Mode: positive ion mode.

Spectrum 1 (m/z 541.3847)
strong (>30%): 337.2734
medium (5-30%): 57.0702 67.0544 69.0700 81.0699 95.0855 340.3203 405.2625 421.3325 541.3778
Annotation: Tentative composition C32H54NaO5+. A better scan would help confirm this. Estimated probability 0.66. Retention time: 497 s.
Peak assignments: 57.0702 C4H9+ | 67.0544 C5H7+ | 69.0700 C5H9+ | 81.0699 C6H9+ | 95.0855 C7H11+ | 337.2734 C21H37O3+ | 421.3325 C26H45O4+
Possible structures for C32H54O5 [M+Na]+ (probability): CC(=O)OC1CC2C3(C)CCC(O)C(C)(C)C3CCC2(C)C2(C)CCC(C3(C)CCC(C(C)(C)O)O3)C12, p=0.22 | CC(=O)OC1CC2C(C3(C)CCC(C(C)(C)O)O3)CCC2(C)C2(C)CCC3C(C)(C)C(O)CCC3(C)C12, p=0.15 | not listed, p=0.63

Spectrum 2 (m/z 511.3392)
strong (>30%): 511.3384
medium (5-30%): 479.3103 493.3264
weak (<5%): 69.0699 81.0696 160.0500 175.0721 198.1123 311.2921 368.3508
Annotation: Ion C30H48NaO5+, likely [M+Na]+ of C30H48O5; structure open. Retention time: 521 s.

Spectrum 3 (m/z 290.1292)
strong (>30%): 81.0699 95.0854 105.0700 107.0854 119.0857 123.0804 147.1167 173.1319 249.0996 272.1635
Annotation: Fragments with one fitting formula: 173.1319 C13H17+, 147.1167 C11H15+, 123.0804 C8H11O+, 119.0857 C9H11+, 107.0854 C8H11+, 105.0700 C8H9+, 95.0854 C7H11+, 81.0699 C6H9+. Retention time: 553 s.

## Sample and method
Species: Alternaria
Instrument: Q Exactive
This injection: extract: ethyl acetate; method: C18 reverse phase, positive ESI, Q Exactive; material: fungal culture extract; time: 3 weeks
Project: Chemical and Genetic Fungal Diversity
